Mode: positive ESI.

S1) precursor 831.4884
- 95.0720|1
- 438.2569|1
- 497.2745|1
- 511.3035|1 "C26H48KO7+"
- 609.3154|1 "C28H49O14+"
- 626.4471|2
- 667.2856|1
- 746.3903|2
- 827.9473|2
- 831.4862|100 "C41H76KO14+ precursor"
Call: Tentative composition C41H76KO14+. This ion alone may not settle the call. Confidence 0.69. It comes off at 25.1 min.

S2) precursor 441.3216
- 91.0493|24
- 92.0499|10
- 133.0838|16
- 291.2309|46 "C19H31O2+"
- 292.2322|16
- 315.1817|100 "C16H27O6+"
- 316.1922|17
- 408.2762|17
- 439.4214|16
- 441.3164|18 "C25H45O6+ precursor"
Call: Tentative composition C25H45O6+. This ion alone may not settle the call. Confidence 0.73. It comes off at 25.7 min.

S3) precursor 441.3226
- 91.0445|10
- 93.0610|6
- 103.0472|6
- 121.0607|10
- 271.1486|9
- 282.2721|5
- 291.2290|38 "C19H31O2+"
- 292.2271|12
- 315.1769|100 "C16H27O6+"
- 316.1748|9
Call: Tentative composition C25H45O6+. This ion alone may not settle the call. Confidence 0.54. It comes off at 26.0 min.

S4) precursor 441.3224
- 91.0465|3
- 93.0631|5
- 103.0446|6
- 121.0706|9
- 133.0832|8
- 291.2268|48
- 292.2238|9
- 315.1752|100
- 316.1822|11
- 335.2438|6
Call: Composition C25H45O6+; not identified further. This ion alone may not settle the call. Much of the strong signal is not assigned to this ion. It comes off at 26.0 min.

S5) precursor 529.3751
- 105.0654|10
- 121.0618|15
- 133.0852|14
- 291.2301|100 "C19H31O2+"
- 292.2309|19
- 315.1739|12
- 335.2587|13 "C21H35O3+"
- 359.2057|11 "C18H31O7+"
- 403.2311|50 "C20H35O8+"
- 404.2284|8
Call: Tentative composition C29H53O8+. This ion alone may not settle the call. Confidence 0.88. It comes off at 25.8 min.

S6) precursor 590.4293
- 133.0850|7
- 291.2288|29 "C19H31O2+"
- 292.2322|7
- 335.2575|14
- 447.2559|34 "C22H39O9+"
- 448.2639|9
- 573.3971|100 "C31H57O9+ loss of NH3"
- 574.4014|38
- 575.4008|7
- 590.4237|69 "C31H60NO9+ precursor"
Call: Tentative composition C31H60NO9+. Confidence 0.57. It comes off at 25.1 min.

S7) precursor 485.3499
- 121.0663|16 "C8H9O+"
- 277.2133|11 "C18H29O2+"
- 291.2246|81
- 292.2409|21
- 315.1741|13
- 359.2035|100 "C18H31O7+"
- 360.1964|10
- 401.1096|17
- 449.2943|10
- 471.3300|10 "C26H47O7+ loss of CH2"
Call: Tentative composition C27H49O7+. This ion alone may not settle the call. Confidence 0.67. It comes off at 25.7 min.

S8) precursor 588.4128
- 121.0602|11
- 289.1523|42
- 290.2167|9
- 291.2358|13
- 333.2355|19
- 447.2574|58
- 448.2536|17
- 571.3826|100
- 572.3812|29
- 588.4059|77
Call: Precursor loses NH3 to 571.3826. It comes off at 24.2 min.

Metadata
The study covers: Salinispora, Pseudomonas stutzeri, Pseudomonas plecoglossicida, Bacillus velezensis
MS platform: micrOTOF-Q II
Preparation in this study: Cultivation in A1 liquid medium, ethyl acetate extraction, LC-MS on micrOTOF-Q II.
Material: culture extract
Extract: ethyl acetate
Medium: A1 liquid medium
Dataset: Dataset Creation from GNPS Molcular Networking - LOTE03
Accession: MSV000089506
